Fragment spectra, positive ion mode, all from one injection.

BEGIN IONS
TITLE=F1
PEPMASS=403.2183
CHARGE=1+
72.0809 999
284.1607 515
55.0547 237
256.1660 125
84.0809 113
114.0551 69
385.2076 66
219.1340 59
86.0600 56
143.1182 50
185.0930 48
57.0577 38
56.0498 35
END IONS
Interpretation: C17H31N4O7+; most likely C17H30N4O7 as [M+H]+. No structure assigned. (p = 0.82). Retention 2.6 min. CE 53.
Peak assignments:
  385.2076 C17H29N4O6+ (loss of H2O)
  284.1607 C13H22N3O4+
  256.1660 C12H22N3O3+
  219.1340 C9H19N2O4+
  185.0930 C8H13N2O3+
  143.1182 C7H15N2O+
  114.0551 C5H8NO2+
  86.0600 C4H8NO+
  84.0809 C5H10N+
  72.0809 C4H10N+
  55.0547 C4H7+

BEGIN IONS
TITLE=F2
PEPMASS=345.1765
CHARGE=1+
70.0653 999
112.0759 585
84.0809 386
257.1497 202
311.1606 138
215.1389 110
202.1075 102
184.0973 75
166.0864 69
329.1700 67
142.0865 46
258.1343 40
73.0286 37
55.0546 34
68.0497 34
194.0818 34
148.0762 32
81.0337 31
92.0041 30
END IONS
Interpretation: Best ion formula, uncertain: C14H25N4O6+. This ion alone may not settle the call. (p = 0.69). Retention 2.5 min. CE 53.
Peak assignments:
  257.1497 C12H21N2O4+ (loss of C2H4N2O2)
  215.1389 C10H19N2O3+
  202.1075 C9H16NO4+
  184.0973 C9H14NO3+
  166.0864 C9H12NO2+
  142.0865 C7H12NO2+
  112.0759 C6H10NO+
  84.0809 C5H10N+
  70.0653 C4H8N+

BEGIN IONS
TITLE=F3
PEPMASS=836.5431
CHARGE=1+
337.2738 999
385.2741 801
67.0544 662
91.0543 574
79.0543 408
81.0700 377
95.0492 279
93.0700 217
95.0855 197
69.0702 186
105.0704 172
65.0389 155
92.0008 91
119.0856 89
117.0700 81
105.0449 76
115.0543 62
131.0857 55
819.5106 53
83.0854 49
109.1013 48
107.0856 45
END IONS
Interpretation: Best ion formula, uncertain: C46H79NO10P+. Retention 2.4 min. CE 53.
Peak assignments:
  385.2741 C25H37O3+
  337.2738 C21H37O3+
  131.0857 C10H11+
  119.0856 C9H11+
  117.0700 C9H9+
  115.0543 C9H7+
  109.1013 C8H13+
  107.0856 C8H11+
  105.0704 C8H9+
  95.0855 C7H11+
  95.0492 C6H7O+
  93.0700 C7H9+
  91.0543 C7H7+
  83.0854 C6H11+
  81.0700 C6H9+
  79.0543 C6H7+
  69.0702 C5H9+
  67.0544 C5H7+
  65.0389 C5H5+

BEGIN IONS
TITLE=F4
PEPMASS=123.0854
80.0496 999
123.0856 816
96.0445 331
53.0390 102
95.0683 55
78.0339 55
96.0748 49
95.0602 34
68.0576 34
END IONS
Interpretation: Unknown. The spectrum may be mixed. Retention 2.5 min. CE 53.

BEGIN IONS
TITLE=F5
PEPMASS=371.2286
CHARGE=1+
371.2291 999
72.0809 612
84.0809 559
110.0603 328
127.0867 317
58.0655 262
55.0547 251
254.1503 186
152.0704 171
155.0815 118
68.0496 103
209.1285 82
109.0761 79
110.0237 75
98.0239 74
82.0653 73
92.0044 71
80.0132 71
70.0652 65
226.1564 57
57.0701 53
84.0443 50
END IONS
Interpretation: Best ion formula, uncertain: C17H31N4O5+. The call may need more than this one scan. (p = 0.60). Retention 2.4 min. CE 53.
Peak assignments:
  371.2291 C17H31N4O5+ (precursor)
  254.1503 C12H20N3O3+
  209.1285 C11H17N2O2+
  155.0815 C7H11N2O2+
  152.0704 C8H10NO2+
  127.0867 C6H11N2O+
  110.0603 C6H8NO+
  110.0237 C5H4NO2+
  109.0761 C6H9N2+
  98.0239 C4H4NO2+
  84.0809 C5H10N+
  84.0443 C4H6NO+
  82.0653 C5H8N+
  80.0132 C4H2NO+
  72.0809 C4H10N+
  70.0652 C4H8N+
  68.0496 C4H6N+
  58.0655 C3H8N+
  57.0701 C4H9+
  55.0547 C4H7+

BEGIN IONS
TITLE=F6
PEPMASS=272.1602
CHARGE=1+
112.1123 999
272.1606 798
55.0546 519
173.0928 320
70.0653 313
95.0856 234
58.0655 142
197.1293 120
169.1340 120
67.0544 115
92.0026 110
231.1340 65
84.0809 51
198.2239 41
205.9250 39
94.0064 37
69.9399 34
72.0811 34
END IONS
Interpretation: Best ion formula, uncertain: C12H22N3O4+. This scan alone may not settle the call. (p = 0.75). Retention 2.5 min. CE 53.
Peak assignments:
  272.1606 C12H22N3O4+ (precursor)
  231.1340 C10H19N2O4+ (loss of C2H3N)
  197.1293 C10H17N2O2+ (loss of C2H5NO2)
  173.0928 C7H13N2O3+ (loss of C5H9NO)
  169.1340 C9H17N2O+
  112.1123 C7H14N+
  95.0856 C7H11+
  84.0809 C5H10N+
  70.0653 C4H8N+
  67.0544 C5H7+
  58.0655 C3H8N+
  55.0546 C4H7+

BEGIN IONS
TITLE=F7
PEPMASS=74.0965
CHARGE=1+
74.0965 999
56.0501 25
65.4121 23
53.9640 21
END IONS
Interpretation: Best ion formula, uncertain: C4H12N+. This scan alone may not settle the call. Retention 2.5 min. CE 53.

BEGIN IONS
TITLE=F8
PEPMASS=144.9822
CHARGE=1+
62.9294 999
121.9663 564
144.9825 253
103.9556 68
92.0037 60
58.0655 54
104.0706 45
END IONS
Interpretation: Reads as inorganic or metal-containing ion. (p = 0.80). Retention 2.6 min. CE 53.

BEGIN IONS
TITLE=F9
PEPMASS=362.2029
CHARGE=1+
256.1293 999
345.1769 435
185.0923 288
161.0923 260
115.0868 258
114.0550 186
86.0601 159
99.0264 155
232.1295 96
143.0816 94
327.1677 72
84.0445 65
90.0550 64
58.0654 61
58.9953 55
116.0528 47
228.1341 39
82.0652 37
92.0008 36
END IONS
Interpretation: Tentatively CC(=O)NC(C)C(=O)NC(C)C(=O)NC(C)C(=O)NC(C)C(=O)O or a related isomer (C14H24N4O6, [M+NH4]+). Class: Polypeptides. (p = 0.64). Retention 2.5 min. CE 53.
Ranked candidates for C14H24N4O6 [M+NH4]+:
  CC(=O)NC(C)C(=O)NC(C)C(=O)NC(C)C(=O)NC(C)C(=O)O: 64%
  other: 36%
Peak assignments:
  345.1769 C14H25N4O6+ (loss of NH3)
  327.1677 C14H23N4O5+ (loss of H2O + NH3)
  256.1293 C11H18N3O4+
  232.1295 C9H18N3O4+
  185.0923 C8H13N2O3+
  161.0923 C6H13N2O3+
  143.0816 C6H11N2O2+
  115.0868 C5H11N2O+
  114.0550 C5H8NO2+
  90.0550 C3H8NO2+
  86.0601 C4H8NO+
  84.0445 C4H6NO+
  58.0654 C3H8N+

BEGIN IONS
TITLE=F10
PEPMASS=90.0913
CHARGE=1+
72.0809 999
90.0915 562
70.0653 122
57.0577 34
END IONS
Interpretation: Likely Dimethylethanolamine, CN(C)CCO (C4H11NO, [M+H]+). Class: Organonitrogen compounds. (p = 0.77). Retention 2.4 min. CE 53.
Ranked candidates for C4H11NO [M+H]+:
  Dimethylethanolamine, CN(C)CCO: 77%
  other: 23%
Peak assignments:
  90.0915 C4H12NO+ (precursor)
  72.0809 C4H10N+ (loss of H2O)

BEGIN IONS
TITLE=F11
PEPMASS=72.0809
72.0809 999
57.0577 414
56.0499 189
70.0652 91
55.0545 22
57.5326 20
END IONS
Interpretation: Ion formula C4H10N+; adduct and structure open. (p = 1.00). Retention 2.5 min. CE 53.
Peak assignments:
  72.0809 C4H10N+ (precursor)
  56.0499 C3H6N+ (loss of CH4)
  55.0545 C4H7+ (loss of NH3)

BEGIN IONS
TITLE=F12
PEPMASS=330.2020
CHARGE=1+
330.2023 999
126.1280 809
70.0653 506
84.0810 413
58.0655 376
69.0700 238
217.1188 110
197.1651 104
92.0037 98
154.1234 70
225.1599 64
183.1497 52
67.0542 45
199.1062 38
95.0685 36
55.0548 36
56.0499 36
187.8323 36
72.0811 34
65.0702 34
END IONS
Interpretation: Candidate ion formulas, none certain: C15H28N3O5+ (80% of fragment height). If right, neutral C15H27N3O5, [M+H]+. Under C15H28N3O5+: fragment formulas: 225.1599 C12H21N2O2+, 217.1188 C9H17N2O4+, 197.1651 C11H21N2O+, 183.1497 C10H19N2O+, 154.1234 C9H16NO+, 126.1280 C8H16N+, 84.0810 C5H10N+, 72.0811 C4H10N+, 70.0653 C4H8N+, 69.0700 C5H9+, 67.0542 C5H7+, 58.0655 C3H8N+, 56.0499 C3H6N+, 55.0548 C4H7+. Retention 2.3 min. CE 53.

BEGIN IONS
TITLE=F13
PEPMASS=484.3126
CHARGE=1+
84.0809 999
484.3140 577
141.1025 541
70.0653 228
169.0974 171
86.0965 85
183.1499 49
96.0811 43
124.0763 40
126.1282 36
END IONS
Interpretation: Best ion formula, uncertain: C23H42N5O6+. The call may need more than this one scan. (p = 0.73). Retention 2.5 min. CE 53.
Peak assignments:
  484.3140 C23H42N5O6+ (precursor)
  183.1499 C10H19N2O+
  169.0974 C8H13N2O2+
  141.1025 C7H13N2O+
  124.0763 C7H10NO+
  96.0811 C6H10N+
  86.0965 C5H12N+
  84.0809 C5H10N+
  70.0653 C4H8N+

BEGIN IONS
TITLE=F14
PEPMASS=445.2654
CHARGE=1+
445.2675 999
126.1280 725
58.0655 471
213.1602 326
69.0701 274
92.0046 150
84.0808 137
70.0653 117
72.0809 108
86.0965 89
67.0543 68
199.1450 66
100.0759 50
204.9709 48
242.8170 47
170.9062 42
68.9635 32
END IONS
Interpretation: Best ion formula, uncertain: C20H37N4O7+. The call may need more than this one scan. (p = 0.61). Retention 2.4 min. CE 53.
Peak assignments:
  445.2675 C20H37N4O7+ (precursor)
  213.1602 C11H21N2O2+
  199.1450 C10H19N2O2+
  126.1280 C8H16N+
  100.0759 C5H10NO+
  86.0965 C5H12N+
  84.0808 C5H10N+
  72.0809 C4H10N+
  70.0653 C4H8N+
  69.0701 C5H9+
  67.0543 C5H7+
  58.0655 C3H8N+

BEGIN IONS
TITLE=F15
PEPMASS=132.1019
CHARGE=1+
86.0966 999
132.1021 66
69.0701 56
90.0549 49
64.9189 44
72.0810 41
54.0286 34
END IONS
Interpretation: Tentatively Leucine, CC(C)CC(N)C(=O)O or a related isomer (C6H13NO2, [M+H]+). Class: Carboxylic acids and derivatives. (p = 0.54). Retention 2.4 min. CE 53.
Ranked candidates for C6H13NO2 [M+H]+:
  Leucine, CC(C)CC(N)C(=O)O: 28%
  Isoleucine, CCC(C)C(N)C(=O)O: 9%
  other: 63%
Peak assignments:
  132.1021 C6H14NO2+ (precursor)
  90.0549 C3H8NO2+ (loss of C3H6)
  86.0966 C5H12N+ (loss of CH2O2)
  72.0810 C4H10N+ (loss of C2H4O2)
  69.0701 C5H9+ (loss of CH5NO2)

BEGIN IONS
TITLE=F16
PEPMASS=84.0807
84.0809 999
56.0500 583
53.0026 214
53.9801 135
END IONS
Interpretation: C5H10N+; most likely C5H9N as [M+H]+. No structure assigned. (p = 0.81) The spectrum may be mixed. Retention 2.5 min. CE 53.
Ranked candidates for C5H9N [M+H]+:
  Pentanenitrile, CCCCC#N: 33%
  2-Methylbutyronitrile, CCC(C)C#N: 4%
  other: 63%
Peak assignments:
  84.0809 C5H10N+ (precursor)
  56.0500 C3H6N+ (loss of C2H4)

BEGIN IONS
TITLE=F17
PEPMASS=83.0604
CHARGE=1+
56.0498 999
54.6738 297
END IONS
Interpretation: C4H7N2+; most likely C4H6N2 as [M+H]+. No structure assigned. This scan alone may not settle the call. (p = 0.82). Retention 2.4 min. CE 53.
Ranked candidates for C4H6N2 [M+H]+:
  Fomepizole, Cc1cn[nH]c1: 25%
  1-Methylimidazole, Cn1ccnc1: 5%
  4-methylimidazole, Cc1cnc[nH]1: 5%
  other: 65%
Peak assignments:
  56.0498 C3H6N+ (loss of HCN)

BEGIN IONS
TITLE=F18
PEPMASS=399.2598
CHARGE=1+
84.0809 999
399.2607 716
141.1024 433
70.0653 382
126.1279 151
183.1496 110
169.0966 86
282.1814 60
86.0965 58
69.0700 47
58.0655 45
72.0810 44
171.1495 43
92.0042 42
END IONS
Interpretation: Candidate ion formulas, none certain: C19H35N4O5+ (89% of fragment height). Low-mass fragments fit 141.1024 C7H13N2O+, 126.1279 C8H16N+, 86.0965 C5H12N+, 84.0809 C5H10N+, 70.0653 C4H8N+. Retention 2.3 min. CE 53.

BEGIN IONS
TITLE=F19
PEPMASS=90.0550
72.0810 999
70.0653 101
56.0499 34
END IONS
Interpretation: Ion formula C3H8NO2+; adduct and structure open. Much of the strong signal is not assigned to this ion. The spectrum may be mixed. Retention 2.4 min. CE 53.

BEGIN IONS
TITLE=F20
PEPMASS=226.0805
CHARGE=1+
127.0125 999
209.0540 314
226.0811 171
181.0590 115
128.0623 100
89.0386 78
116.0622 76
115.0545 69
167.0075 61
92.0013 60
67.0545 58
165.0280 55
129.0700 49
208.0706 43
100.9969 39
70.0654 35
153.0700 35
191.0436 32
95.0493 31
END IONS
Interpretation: Ion formula C12H15ClNO+; adduct and structure open. The selected precursor is its M+2 isotope peak. Retention 2.6 min. CE 53.

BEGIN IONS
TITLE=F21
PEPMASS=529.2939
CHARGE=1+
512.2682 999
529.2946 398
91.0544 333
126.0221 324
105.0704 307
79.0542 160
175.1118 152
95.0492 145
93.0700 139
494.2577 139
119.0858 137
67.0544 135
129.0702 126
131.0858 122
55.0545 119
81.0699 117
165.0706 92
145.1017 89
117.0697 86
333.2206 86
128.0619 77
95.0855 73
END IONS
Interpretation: Best ion formula, uncertain: C26H45N2O7S+. The call may need more than this one scan. (p = 0.78). Retention 2.6 min. CE 53.
Peak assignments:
  529.2946 C26H45N2O7S+ (precursor)
  512.2682 C26H42NO7S+ (loss of NH3)
  494.2577 C26H40NO6S+ (loss of H2O + NH3)
  333.2206 C16H33N2O3S+
  175.1118 C12H15O+
  165.0706 C13H9+
  145.1017 C11H13+
  131.0858 C10H11+
  129.0702 C10H9+
  126.0221 C2H8NO3S+
  119.0858 C9H11+
  117.0697 C9H9+
  105.0704 C8H9+
  95.0855 C7H11+
  95.0492 C6H7O+
  93.0700 C7H9+
  91.0544 C7H7+
  81.0699 C6H9+
  79.0542 C6H7+
  67.0544 C5H7+
  55.0545 C4H7+

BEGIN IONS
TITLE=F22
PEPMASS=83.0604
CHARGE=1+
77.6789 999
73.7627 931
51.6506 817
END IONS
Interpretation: Ion formula C4H7N2+; adduct and structure open. This scan alone may not settle the call. Much of the strong signal is not assigned to this ion. Retention 2.4 min. CE 53.

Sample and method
Organism or sample type: Mus musculus
Mass spectrometer: Thermo Q Exactive Orbitrap
Study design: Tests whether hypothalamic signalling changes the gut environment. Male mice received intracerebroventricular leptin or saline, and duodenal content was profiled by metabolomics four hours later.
Dose: 3 µg per mouse
Material: duodenum intestinal content
Time: 4 h after injection
Treatment: intracerebroventricular leptin
Sample: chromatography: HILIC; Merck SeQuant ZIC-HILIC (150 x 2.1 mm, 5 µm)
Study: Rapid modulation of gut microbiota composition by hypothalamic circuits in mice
